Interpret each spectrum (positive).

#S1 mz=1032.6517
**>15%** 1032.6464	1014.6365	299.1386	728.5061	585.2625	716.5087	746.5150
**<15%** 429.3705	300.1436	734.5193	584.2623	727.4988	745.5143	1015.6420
Mass differences fit H2O to 1014.6365. Formula: undetermined. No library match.

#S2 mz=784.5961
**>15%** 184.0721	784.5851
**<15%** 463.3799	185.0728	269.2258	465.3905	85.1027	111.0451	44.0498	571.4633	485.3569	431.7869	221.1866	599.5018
Tentatively the lipid SM 38:5;O3 (C43H79N2O7P, [M+NH4]+).
Fragment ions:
- 269.2258 = C20H29+
- 111.0451 = C6H7O2+
- 44.0498 = C2H6N+

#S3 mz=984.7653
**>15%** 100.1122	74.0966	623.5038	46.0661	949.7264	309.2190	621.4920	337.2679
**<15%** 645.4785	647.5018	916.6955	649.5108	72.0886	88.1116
Mass differences fit H2O + NH3 to 949.7264. Small ions: 100.1122 C6H14N+, 88.1116 C5H14N+, 74.0966 C4H12N+, 46.0661 C2H8N+. Formula: undetermined. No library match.

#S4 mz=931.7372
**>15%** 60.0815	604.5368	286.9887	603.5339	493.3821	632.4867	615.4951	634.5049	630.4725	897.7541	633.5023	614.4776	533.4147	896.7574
Mass differences fit H2S to 897.7541. Small ions: 60.0815 C3H10N+. Formula: undetermined. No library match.

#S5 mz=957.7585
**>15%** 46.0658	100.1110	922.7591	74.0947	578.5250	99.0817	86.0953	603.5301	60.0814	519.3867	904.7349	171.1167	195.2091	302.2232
Small ions: 171.1167 C13H15+, 100.1110 C6H14N+, 86.0953 C5H12N+, 60.0814 C3H10N+, 46.0658 C2H8N+. Formula: undetermined. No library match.

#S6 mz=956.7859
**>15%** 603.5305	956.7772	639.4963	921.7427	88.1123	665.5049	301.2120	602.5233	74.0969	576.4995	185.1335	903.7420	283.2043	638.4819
Small ions: 88.1123 C5H14N+, 74.0969 C4H12N+. Formula: undetermined. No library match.

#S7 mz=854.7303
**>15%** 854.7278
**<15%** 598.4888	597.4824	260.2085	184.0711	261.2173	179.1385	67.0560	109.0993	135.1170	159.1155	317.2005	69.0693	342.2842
Small ions: 135.1170 C10H15+, 69.0693 C5H9+. Formula: undetermined. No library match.

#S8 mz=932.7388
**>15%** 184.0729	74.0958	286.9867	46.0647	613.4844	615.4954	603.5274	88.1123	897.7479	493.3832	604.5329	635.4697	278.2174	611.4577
Small ions: 88.1123 C5H14N+, 74.0958 C4H12N+, 46.0647 C2H8N+. Formula: undetermined. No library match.

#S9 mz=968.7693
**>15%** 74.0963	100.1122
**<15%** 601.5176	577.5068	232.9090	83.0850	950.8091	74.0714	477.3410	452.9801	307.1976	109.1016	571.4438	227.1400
Best ion formula, uncertain: C63H102NO6+.
Fragment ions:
- 601.5176 = C39H69O4+
- 100.1122 = C6H14N+
- 83.0850 = C6H11+
- 74.0963 = C4H12N+

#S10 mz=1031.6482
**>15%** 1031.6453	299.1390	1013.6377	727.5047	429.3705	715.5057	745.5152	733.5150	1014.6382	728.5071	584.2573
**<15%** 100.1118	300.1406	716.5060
Mass differences fit H2O to 1013.6377. Small ions: 100.1118 C6H14N+. Formula: undetermined. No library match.

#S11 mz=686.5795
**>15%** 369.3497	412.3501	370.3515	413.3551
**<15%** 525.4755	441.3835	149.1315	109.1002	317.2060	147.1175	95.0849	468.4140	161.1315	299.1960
Small ions: 147.1175 C11H15+, 95.0849 C7H11+. Formula: undetermined. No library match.

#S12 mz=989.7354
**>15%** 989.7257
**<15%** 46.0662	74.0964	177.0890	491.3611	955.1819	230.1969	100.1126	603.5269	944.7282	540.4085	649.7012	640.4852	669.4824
Small ions: 100.1126 C6H14N+, 74.0964 C4H12N+, 46.0662 C2H8N+. Formula: undetermined. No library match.

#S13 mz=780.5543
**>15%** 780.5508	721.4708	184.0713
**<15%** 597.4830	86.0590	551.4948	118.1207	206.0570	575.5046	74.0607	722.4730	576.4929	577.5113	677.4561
Best ion formula, uncertain: C44H79NO8P+.
Fragment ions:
- 780.5508 = precursor
- 677.4561 = C39H66O7P+ (loss of C5H13NO)
- 575.5046 = C37H67O4+
- 206.0570 = C7H13NO4P+
- 86.0590 = C4H8NO+
- 74.0607 = C3H8NO+

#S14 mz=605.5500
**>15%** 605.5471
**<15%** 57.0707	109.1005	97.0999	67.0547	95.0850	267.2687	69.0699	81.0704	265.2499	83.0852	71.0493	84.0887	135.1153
Best ion formula, uncertain: C39H73O4+.
Fragment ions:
- 605.5471 = precursor
- 267.2687 = C18H35O+
- 265.2499 = C18H33O+
- 135.1153 = C10H15+
- 109.1005 = C8H13+
- 97.0999 = C7H13+
- 95.0850 = C7H11+
- 83.0852 = C6H11+
- 81.0704 = C6H9+
- 71.0493 = C4H7O+
- 69.0699 = C5H9+
- 67.0547 = C5H7+
- 57.0707 = C4H9+

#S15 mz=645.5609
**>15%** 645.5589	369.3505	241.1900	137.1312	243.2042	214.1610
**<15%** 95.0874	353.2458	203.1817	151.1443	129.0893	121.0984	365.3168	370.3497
Probably CE 18:4, C45H72O2, as [M+H]+.

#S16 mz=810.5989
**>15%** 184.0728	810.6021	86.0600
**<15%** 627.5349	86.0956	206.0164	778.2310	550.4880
Likely formula C46H84NO8P ([M+H]+, ion C46H85NO8P+).
Fragment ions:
- 810.6021 = precursor
- 627.5349 = C41H71O4+ (loss of C5H14NO4P)
- 184.0728 = C5H15NO4P+
- 86.0600 = C4H8NO+

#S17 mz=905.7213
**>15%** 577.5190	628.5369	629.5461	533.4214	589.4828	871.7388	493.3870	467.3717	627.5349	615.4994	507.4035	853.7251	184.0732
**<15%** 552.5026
Formula: undetermined. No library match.

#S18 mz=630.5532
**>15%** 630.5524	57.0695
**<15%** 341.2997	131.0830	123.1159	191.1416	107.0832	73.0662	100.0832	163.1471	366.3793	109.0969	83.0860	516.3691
Small ions: 83.0860 C6H11+, 57.0695 C4H9+. Formula: undetermined. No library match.

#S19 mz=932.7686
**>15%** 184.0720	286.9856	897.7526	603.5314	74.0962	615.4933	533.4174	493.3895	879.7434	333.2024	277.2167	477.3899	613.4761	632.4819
Small ions: 74.0962 C4H12N+. Formula: undetermined. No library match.

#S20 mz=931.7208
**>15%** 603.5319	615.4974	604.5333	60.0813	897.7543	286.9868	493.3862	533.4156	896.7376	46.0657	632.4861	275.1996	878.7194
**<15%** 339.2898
Small ions: 60.0813 C3H10N+, 46.0657 C2H8N+. Formula: undetermined. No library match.

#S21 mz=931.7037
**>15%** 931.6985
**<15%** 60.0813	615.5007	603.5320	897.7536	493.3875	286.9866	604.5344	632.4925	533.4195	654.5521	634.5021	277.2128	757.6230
Small ions: 60.0813 C3H10N+. Formula: undetermined. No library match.

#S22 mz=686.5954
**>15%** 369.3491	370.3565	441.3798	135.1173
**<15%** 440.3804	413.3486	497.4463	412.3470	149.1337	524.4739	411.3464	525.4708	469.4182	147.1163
Small ions: 147.1163 C11H15+, 135.1173 C10H15+. Formula: undetermined. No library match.

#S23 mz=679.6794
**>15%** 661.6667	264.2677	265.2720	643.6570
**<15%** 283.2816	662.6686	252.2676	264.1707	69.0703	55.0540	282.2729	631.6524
Mass differences fit H2O to 661.6667, 2 H2O to 643.6570. Formula: undetermined. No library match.

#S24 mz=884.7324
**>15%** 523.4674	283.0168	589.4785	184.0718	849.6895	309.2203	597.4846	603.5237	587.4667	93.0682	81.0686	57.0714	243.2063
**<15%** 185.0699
Formula: undetermined. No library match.

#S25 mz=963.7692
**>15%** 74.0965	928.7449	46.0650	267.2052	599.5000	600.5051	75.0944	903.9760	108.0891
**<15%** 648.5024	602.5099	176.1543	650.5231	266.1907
Small ions: 74.0965 C4H12N+, 46.0650 C2H8N+. Formula: undetermined. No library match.

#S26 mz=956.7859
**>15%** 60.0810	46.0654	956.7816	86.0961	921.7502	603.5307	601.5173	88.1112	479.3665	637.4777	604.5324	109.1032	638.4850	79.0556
Mass differences fit H2O + NH3 to 921.7502. Small ions: 88.1112 C5H14N+, 86.0961 C5H12N+, 60.0810 C3H10N+, 46.0654 C2H8N+. Commonly read as 86.0961 (leucine or isoleucine immonium), though other structures fit. Formula: undetermined. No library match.

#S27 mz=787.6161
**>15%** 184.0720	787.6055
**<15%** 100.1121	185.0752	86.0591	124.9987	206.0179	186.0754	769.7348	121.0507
Small ions: 100.1121 C6H14N+, 86.0591 C4H8NO+. Formula: undetermined. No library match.

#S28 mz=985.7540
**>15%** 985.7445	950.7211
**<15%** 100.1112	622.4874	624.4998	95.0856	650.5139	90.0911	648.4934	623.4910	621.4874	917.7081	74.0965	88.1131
Mass differences fit H2O + NH3 to 950.7211. Small ions: 100.1112 C6H14N+, 95.0856 C7H11+, 90.0911 C4H12NO+, 88.1131 C5H14N+, 74.0965 C4H12N+. Formula: undetermined. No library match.

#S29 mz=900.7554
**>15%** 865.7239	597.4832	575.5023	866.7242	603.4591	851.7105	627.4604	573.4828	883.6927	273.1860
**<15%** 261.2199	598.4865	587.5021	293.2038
Formula: undetermined. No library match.

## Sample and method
Source: Homo sapiens
Instrument: 6545 Q-TOF LC/MS
Project: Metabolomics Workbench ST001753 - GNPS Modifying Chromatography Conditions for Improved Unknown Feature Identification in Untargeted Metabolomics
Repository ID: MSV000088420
